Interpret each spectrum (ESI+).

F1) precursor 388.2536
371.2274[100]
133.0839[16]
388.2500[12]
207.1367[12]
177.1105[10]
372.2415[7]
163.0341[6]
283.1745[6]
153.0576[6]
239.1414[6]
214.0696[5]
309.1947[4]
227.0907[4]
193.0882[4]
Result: Best ion formula, uncertain: C20H35N3NaO3+. This scan alone may not settle the call. Estimated probability 0.68. Eluted at 138 s.
Fragment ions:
371.2274 C20H32N2NaO3+ loss of NH3
Possible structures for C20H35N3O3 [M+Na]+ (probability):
CCOC(=O)N1CCCC(N2CCC(C(=O)NC3(C)CCC3)CC2)CC1: 10%
C14:0 N-Acyl Histidine, CCCCCCCCCCCCCC(=O)NC(Cc1cnc[nH]1)C(=O)O: 4%
not listed: 86%

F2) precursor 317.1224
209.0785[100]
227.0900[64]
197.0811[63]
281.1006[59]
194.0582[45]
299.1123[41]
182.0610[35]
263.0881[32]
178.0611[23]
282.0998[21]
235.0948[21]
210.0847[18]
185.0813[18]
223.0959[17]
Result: Ion formula C14H21O8+; adduct and structure open. This scan alone may not settle the call. Estimated probability 0.92. Eluted at 137 s.
Fragment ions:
185.0813 C9H13O4+
197.0811 C10H13O4+
223.0959 C12H15O4+ loss of C2H6O4
227.0900 C11H15O5+ loss of C3H6O3
235.0948 C13H15O4+ loss of CH6O4
281.1006 C14H17O6+ loss of 2 H2O
299.1123 C14H19O7+ loss of H2O

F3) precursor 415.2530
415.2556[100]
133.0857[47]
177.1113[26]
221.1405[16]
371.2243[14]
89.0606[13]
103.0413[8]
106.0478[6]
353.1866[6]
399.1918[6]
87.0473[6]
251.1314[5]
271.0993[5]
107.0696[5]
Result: Tentatively Nonaethylene glycol, OCCOCCOCCOCCOCCOCCOCCOCCOCCO (C18H38O10, [M+H]+). Likely class: Organooxygen compounds. Estimated probability 0.60. Eluted at 149 s.
Fragment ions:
89.0606 C4H9O2+
107.0696 C4H11O3+
133.0857 C6H13O3+
177.1113 C8H17O4+
371.2243 C16H35O9+ loss of C2H4O
415.2556 C18H39O10+ (precursor)
Possible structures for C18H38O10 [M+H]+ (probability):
Nonaethylene glycol, OCCOCCOCCOCCOCCOCCOCCOCCOCCO: 60%
OCCOCCOCCOCC(COCCO)COCCOCCOCCO: 6%
OCCOCCOCCOCCOCCOCC(O)CCC(CO)(CO)CO: 5%
not listed: 29%

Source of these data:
Organism or sample type: Homo sapiens
Mass spectrometer: maXis
Preparation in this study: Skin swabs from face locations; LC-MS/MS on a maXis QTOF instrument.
Material: facial skin swab
Time: end of washout, week 4
Treatment: no cleanser (washout, water only)
Study: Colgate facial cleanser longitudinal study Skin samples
